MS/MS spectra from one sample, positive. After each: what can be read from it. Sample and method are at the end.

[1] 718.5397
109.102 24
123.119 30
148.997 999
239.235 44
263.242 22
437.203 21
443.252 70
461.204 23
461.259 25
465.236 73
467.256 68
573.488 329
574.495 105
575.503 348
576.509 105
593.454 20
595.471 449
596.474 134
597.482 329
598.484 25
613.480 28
Ion formula probably C39H77NO8P+. This scan alone may not settle the call. RT = 11.6 min

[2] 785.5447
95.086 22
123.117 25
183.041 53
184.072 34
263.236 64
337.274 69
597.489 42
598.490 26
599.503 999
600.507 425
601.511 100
Ion formula probably C45H79NaO7P+. This ion alone may not settle the call. RT = 10.5 min

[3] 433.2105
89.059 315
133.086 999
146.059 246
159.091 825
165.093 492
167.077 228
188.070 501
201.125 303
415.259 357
Small ions: 159.091 C10H11N2+, 133.086 C6H13O3+, 89.059 C4H9O2+. Often a marker: 159.091 (tryptophan immonium), 133.086 (polyethylene glycol unit), 89.059 (polyethylene glycol unit); isomers are possible. RT = 3.5 min

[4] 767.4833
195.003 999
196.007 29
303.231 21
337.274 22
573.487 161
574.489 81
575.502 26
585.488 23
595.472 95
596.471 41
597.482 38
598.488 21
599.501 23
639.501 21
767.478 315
Likely formula C40H73O10P ([M+Na]+, ion C40H73NaO10P+). Likely class: Glycerophospholipids. RT = 10.3 min

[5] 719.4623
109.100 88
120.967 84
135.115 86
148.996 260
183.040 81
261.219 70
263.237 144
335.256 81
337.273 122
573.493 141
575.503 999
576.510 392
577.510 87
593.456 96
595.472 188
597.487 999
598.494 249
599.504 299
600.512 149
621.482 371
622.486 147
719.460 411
Precursor loses H3PO4 to 621.482. Ion formula probably C39H69NaO8P+. RT = 9.5 min

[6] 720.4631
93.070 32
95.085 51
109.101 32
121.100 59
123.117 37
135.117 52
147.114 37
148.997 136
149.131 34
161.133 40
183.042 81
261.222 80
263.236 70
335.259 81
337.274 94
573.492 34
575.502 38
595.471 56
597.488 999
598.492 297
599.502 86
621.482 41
Ion formula probably C41H68O8P+. The selected precursor is its M+1 isotope peak. RT = 10.0 min

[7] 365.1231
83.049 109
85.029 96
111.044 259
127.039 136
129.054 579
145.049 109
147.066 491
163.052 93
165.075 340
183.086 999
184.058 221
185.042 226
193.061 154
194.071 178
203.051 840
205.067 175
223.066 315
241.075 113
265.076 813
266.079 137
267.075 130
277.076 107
Small ions: 127.039 C6H7O3+, 85.029 C4H5O2+. RT = 0.3 min

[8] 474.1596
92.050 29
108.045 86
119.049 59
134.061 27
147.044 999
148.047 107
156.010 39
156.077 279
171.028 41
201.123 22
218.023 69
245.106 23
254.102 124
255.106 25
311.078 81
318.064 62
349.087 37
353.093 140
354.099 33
Peaks explained: 254.102 C12H16NO5+, 147.044 C9H7O2+. Ion formula probably C20H28NO12+. RT = 3.7 min

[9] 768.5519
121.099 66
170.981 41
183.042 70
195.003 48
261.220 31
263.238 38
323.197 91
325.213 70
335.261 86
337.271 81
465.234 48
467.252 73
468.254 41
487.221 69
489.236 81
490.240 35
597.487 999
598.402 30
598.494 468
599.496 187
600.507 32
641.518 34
Fragments: 467.252 C25H40O6P+, 337.271 C21H37O3+, 323.197 C15H32O5P+. Ion formula probably C43H79NO8P+. RT = 9.7 min

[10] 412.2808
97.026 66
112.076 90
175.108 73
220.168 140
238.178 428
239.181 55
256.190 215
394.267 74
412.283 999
Ion formula probably C21H38N3O5+. RT = 2.6 min

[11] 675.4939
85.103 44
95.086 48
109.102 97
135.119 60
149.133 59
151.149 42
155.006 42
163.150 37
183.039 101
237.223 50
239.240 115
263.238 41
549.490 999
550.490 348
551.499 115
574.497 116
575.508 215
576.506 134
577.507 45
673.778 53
[M+H]+ of C37H71O8P; a weak lead is CCCCCCCCCC=CCCCCCCCC(=O)OC(COC(=O)CCCCCCCCCCCC)COP(=O)(O)OCC or something close to it. RT = 10.1 min.
Chance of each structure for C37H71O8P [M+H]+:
CCCCCCC=CCCCCCCCC(=O)OC(COC(=O)CCCCCCCCCCCCCCC)COP(=O)(O)OCC (0.30)
CCCCCCCCCC=CCCCCCCCC(=O)OC(COC(=O)CCCCCCCCCCCC)COP(=O)(O)OCC (0.05)
something else (0.65)

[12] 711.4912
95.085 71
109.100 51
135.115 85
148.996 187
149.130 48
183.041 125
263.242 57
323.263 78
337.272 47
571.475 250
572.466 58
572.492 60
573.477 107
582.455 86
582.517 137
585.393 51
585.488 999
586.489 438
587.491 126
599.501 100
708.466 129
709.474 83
[M+H]+ of C40H71O8P; a weak lead is CCC=CCC=CCC=CCCCCCCCCCC(=O)OC(COC(=O)CCCCCCCC=CCCCCC)COP(=O)(O)OCC or something close to it. RT = 10.3 min.
Chance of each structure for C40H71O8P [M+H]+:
CCCCC=CCC=CCCCCCCCC(=O)OCC(COP(=O)(O)OCC)OC(=O)CCCCCCCC=CCC=CCCCCC (0.30)
CCCCC=CCC=CCCCCCCCC(=O)OC(COC(=O)CCCCCCCC=CCC=CCCCCC)COP(=O)(O)OCC (in silico) (0.05)
CCC=CCC=CCC=CCCCCCCCCCC(=O)OC(COC(=O)CCCCCCCC=CCCCCC)COP(=O)(O)OCC (0.04)
something else (0.61)

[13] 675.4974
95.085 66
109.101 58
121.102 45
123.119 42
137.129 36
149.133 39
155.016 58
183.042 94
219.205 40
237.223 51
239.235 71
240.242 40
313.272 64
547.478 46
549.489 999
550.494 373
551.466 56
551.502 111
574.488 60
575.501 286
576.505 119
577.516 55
[M+H]+ of C37H71O8P; a weak lead is CCCCCCCCCC=CCCCCCCCC(=O)OC(COC(=O)CCCCCCCCCCCC)COP(=O)(O)OCC or something close to it. RT = 9.3 min.
Chance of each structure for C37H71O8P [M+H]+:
CCCCCCC=CCCCCCCCC(=O)OC(COC(=O)CCCCCCCCCCCCCCC)COP(=O)(O)OCC (0.30)
CCCCCCCCCC=CCCCCCCCC(=O)OC(COC(=O)CCCCCCCCCCCC)COP(=O)(O)OCC (0.05)
something else (0.65)

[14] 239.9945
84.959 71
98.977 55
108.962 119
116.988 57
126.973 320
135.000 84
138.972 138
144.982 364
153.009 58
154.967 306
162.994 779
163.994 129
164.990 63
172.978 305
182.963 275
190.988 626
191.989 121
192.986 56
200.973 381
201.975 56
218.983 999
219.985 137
Reads as inorganic or metal-containing ion. RT = 0.2 min

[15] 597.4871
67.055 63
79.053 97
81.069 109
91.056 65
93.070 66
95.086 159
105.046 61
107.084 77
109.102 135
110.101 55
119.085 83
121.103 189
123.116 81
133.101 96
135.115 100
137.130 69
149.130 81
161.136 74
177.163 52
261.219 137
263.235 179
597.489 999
Small ions: 133.101 C10H13+, 95.086 C7H11+, 81.069 C6H9+. RT = 9.6 min

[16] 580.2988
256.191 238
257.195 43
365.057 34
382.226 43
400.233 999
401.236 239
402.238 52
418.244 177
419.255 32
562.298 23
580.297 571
Precursor loses C6H10O5 to 418.244, C6H12O6 to 400.233, C12H20O10 to 256.191. Ion formula probably C26H46NO13+. RT = 2.9 min

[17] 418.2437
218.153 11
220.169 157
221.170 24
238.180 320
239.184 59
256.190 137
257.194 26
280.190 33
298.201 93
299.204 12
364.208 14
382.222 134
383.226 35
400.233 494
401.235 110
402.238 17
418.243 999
Precursor loses H2O to 400.233, 2 H2O to 382.222, C6H10O5 to 256.190, C6H12O6 to 238.180. Likely formula C20H35NO8 ([M+H]+, ion C20H36NO8+). RT = 1.2 min

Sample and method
Source given for the study: food metagenome
Instrument: maXis
Method: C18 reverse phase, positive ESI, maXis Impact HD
Extract: ethanol-water
Material: food
Project: GFOP - Food - Plate1-26;28
